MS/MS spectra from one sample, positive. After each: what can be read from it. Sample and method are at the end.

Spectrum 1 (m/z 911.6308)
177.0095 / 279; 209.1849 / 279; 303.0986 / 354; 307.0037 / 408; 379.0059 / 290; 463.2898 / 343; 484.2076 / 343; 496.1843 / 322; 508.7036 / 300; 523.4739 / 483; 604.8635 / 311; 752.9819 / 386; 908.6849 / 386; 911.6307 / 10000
Ion formula probably C45H92NaO16+. This ion alone may not settle the call. tR 380 s.

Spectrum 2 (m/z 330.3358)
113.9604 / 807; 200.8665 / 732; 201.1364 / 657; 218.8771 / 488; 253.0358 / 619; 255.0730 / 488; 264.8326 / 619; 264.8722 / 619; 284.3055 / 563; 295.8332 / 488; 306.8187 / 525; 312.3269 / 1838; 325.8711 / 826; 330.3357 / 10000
Ion formula probably C20H44NO2+. tR 369 s.

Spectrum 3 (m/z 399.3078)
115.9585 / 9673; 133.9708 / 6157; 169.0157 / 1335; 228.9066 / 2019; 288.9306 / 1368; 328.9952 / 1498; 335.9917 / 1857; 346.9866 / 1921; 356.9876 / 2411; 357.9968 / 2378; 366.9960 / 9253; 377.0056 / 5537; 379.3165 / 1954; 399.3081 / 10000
Ion formula probably C21H44NaO5+. This ion alone may not settle the call. Much of the strong signal is not assigned to this ion. tR 399 s.

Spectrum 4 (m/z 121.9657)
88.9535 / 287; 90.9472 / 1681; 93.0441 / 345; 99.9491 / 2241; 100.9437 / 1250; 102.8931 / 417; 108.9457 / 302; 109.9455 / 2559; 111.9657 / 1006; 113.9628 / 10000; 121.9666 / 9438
Likely inorganic or metal-containing ion. Estimated probability 0.80. tR 373 s.

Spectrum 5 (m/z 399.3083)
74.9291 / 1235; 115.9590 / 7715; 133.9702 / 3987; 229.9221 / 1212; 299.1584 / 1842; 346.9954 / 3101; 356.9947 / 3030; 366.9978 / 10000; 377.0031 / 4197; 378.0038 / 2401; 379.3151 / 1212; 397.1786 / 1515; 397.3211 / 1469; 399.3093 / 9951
Ion formula probably C21H44NaO5+. This ion alone may not settle the call. Much of the strong signal is not assigned to this ion. tR 400 s.

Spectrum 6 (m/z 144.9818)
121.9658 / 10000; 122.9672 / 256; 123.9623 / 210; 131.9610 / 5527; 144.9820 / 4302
Likely inorganic or metal-containing ion. Estimated probability 0.80. tR 370 s.

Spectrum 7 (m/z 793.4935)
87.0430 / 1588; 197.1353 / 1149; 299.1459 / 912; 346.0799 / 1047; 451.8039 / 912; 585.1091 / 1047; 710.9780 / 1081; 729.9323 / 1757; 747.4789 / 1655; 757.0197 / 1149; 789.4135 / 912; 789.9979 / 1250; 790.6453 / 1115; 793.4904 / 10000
Ion formula C38H74NaO15+; adduct and structure open. This ion alone may not settle the call. tR 400 s.

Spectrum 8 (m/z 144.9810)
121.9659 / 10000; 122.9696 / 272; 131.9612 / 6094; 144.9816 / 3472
Likely inorganic or metal-containing ion. Estimated probability 0.80. tR 399 s.

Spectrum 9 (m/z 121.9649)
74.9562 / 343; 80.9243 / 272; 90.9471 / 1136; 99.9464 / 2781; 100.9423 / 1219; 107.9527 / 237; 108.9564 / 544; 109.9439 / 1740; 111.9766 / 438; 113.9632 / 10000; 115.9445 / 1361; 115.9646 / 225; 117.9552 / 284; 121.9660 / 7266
Likely inorganic or metal-containing ion. Estimated probability 0.80. tR 372 s.

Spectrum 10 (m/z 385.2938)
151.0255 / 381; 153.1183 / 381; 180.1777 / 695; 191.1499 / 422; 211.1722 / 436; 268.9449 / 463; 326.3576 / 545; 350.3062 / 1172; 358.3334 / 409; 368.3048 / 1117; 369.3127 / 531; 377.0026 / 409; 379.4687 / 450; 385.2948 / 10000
Ion formula probably C22H41O5+. A better scan would help confirm this. tR 390 s.

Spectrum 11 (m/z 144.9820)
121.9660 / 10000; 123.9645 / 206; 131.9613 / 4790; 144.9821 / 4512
Likely inorganic or metal-containing ion. Estimated probability 0.80. tR 370 s.

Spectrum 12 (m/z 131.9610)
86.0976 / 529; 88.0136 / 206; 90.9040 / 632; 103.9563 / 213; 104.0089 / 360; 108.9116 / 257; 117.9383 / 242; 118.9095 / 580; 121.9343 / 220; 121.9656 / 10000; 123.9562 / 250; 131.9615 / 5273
Likely inorganic or metal-containing ion. Estimated probability 0.80. tR 369 s.

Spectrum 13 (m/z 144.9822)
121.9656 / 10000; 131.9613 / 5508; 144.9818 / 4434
Likely inorganic or metal-containing ion. Estimated probability 0.80. tR 371 s.

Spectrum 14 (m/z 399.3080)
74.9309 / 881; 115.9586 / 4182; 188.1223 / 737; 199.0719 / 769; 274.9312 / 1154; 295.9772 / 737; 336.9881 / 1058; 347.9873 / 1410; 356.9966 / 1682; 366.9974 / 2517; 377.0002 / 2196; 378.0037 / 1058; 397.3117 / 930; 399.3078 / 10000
Ion formula probably C21H44NaO5+. This ion alone may not settle the call. Much of the strong signal is not assigned to this ion. tR 402 s.

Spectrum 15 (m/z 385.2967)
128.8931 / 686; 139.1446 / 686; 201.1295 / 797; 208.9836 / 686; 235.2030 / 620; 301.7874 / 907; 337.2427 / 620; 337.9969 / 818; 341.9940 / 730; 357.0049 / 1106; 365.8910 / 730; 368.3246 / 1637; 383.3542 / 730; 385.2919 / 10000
Ion formula probably C22H41O5+. A better scan would help confirm this. tR 396 s.

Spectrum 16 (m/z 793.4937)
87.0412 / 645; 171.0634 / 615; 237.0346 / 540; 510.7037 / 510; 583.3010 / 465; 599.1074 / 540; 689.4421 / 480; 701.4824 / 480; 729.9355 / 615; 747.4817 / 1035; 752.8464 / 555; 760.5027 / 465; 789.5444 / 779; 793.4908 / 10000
Ion formula C38H74NaO15+; adduct and structure open. This ion alone may not settle the call. tR 401 s.

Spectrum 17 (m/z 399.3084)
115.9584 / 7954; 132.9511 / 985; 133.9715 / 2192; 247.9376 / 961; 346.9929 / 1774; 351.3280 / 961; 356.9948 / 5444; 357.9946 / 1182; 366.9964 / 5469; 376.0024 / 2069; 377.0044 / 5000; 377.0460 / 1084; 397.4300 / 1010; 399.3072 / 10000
Ion formula probably C21H44NaO5+. This ion alone may not settle the call. Much of the strong signal is not assigned to this ion. tR 398 s.

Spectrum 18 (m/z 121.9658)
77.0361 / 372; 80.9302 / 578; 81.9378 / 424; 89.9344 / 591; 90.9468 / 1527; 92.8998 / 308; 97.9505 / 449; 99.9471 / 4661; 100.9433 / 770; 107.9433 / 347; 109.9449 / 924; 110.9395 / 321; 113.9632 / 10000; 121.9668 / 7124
Likely inorganic or metal-containing ion. Estimated probability 0.80. tR 372 s.

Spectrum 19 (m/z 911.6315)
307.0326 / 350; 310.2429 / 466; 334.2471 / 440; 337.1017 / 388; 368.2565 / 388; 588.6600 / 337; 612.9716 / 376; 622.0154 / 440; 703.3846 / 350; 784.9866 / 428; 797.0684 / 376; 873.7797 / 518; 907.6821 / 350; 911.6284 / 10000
Ion formula probably C45H92NaO16+. This ion alone may not settle the call. tR 379 s.

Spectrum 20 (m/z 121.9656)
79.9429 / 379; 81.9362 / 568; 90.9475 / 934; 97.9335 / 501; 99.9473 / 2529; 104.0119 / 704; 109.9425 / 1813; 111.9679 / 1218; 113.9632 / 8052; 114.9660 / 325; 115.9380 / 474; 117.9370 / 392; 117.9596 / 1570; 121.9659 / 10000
Likely inorganic or metal-containing ion. Estimated probability 0.80. tR 371 s.

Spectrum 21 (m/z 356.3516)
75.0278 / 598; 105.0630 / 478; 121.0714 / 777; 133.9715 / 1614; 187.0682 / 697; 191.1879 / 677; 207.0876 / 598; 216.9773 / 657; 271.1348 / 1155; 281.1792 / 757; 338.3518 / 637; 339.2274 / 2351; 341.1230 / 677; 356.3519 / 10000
Ion formula probably C22H46NO2+. tR 385 s.

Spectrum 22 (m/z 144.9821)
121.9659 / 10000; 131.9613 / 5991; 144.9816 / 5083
Likely inorganic or metal-containing ion. Estimated probability 0.80. tR 373 s.

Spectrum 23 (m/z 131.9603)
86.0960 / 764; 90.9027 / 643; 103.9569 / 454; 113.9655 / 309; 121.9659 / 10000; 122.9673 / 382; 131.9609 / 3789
Likely inorganic or metal-containing ion. Estimated probability 0.80. tR 371 s.

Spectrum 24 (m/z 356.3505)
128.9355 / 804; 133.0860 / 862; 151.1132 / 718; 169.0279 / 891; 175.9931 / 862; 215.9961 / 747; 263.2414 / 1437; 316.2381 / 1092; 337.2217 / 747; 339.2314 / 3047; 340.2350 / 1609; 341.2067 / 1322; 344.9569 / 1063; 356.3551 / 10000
Formula: undetermined. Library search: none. tR 379 s.

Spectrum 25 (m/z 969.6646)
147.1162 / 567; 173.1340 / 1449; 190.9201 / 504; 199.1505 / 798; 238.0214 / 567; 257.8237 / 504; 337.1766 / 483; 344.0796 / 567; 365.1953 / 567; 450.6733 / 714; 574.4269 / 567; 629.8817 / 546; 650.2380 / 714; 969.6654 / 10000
Ion formula probably C48H98NaO17+. This ion alone may not settle the call. tR 394 s.

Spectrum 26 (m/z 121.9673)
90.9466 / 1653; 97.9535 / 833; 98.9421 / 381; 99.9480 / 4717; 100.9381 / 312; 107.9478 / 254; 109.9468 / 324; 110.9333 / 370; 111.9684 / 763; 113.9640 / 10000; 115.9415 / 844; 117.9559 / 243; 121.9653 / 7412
Likely inorganic or metal-containing ion. Estimated probability 0.80. tR 369 s.

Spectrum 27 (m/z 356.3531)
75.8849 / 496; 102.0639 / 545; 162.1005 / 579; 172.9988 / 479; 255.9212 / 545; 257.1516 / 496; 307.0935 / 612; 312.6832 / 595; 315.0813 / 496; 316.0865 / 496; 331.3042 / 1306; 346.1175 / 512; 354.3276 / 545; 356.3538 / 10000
Ion formula probably C22H46NO2+. tR 386 s.

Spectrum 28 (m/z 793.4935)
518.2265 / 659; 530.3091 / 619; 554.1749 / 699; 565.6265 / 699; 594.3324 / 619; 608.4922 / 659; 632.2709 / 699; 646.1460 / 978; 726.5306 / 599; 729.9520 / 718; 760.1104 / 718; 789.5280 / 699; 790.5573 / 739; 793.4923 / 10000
Ion formula C38H74NaO15+; adduct and structure open. This ion alone may not settle the call. tR 402 s.

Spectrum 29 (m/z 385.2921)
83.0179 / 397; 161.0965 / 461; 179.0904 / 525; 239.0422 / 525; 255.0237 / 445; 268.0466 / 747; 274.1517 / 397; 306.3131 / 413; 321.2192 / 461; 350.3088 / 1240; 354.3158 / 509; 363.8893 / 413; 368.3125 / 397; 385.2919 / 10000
Ion formula probably C22H41O5+. A better scan would help confirm this. tR 391 s.

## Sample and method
Instrument: maXis
Study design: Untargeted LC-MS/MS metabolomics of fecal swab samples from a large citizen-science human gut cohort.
Run type: blank
Data set: AmericanGut3K dataset
